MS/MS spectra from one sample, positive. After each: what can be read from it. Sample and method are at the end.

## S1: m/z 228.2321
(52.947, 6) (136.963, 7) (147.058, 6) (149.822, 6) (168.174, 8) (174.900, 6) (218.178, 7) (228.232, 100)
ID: Ion formula probably C14H30NO+. Retention 1486 s. Energy setting: 21.

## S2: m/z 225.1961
(100.112, 10) [C6H14N+] (102.128, 3) [C6H16N+] (225.196, 100) [C13H25N2O+ precursor]
ID: Ion C13H25N2O+, likely [M+H]+ of C13H24N2O; structure open. Retention 1486 s. Energy setting: 21.

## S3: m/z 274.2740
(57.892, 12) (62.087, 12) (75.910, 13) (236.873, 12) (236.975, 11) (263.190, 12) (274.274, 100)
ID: Ion formula probably C16H36NO2+. Retention 1485 s. Energy setting: 21.

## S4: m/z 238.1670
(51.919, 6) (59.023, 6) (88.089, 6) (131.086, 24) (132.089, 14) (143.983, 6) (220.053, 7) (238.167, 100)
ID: The ion is C18H21+. What was isolated is the M+1 isotope of that ion. Retention 1485 s. Energy setting: 21.

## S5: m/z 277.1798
(120.955, 5) (146.037, 4) (221.117, 10) [C13H17O3+ loss of C4H8] (235.169, 6) [C15H23O2+ loss of C2H2O] (253.914, 5) (277.180, 100) [C17H25O3+ precursor]
ID: Ion formula probably C17H25O3+. Retention 1485 s. Energy setting: 21.
Possible structures for C17H24O3 [M+H]+ (probability): 0.14 COc1cc(CC=C(C)C)c(O)c2c1CCC(C)(C)O2; 0.04 COc1c2c(cc3c1OC(C)(C)CC3)OC(C)(C)CC2; 0.82 none of these

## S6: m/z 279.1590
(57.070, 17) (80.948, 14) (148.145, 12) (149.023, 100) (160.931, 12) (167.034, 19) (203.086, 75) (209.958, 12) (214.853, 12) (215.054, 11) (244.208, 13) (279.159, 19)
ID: Ion C16H23O4+, likely [M+H]+ of C16H22O4; structure open. Retention 1485 s. Energy setting: 21.

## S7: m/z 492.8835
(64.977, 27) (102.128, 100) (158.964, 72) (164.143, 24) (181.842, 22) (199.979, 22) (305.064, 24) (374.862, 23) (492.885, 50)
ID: No confident match or formula. The spectrum may be mixed. Retention 1486 s. Energy setting: 21.

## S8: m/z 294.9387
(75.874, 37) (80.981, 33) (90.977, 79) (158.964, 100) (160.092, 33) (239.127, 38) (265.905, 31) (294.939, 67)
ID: Reads as inorganic or metal-containing ion. Retention 1485 s. Energy setting: 21.

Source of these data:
Source: Homo sapiens; human cytomegalovirus
MS platform: Thermo Orbitrap Exploris 240
This injection: material: cultured primary fibroblast cells; time: 72 hours post infection; dose: 100 ug/mL; strain: primary human foreskin fibroblasts (HFF); method: positive mode, reversed phase C18; treatment: HCMV infection with phosphonoacetic acid
Project: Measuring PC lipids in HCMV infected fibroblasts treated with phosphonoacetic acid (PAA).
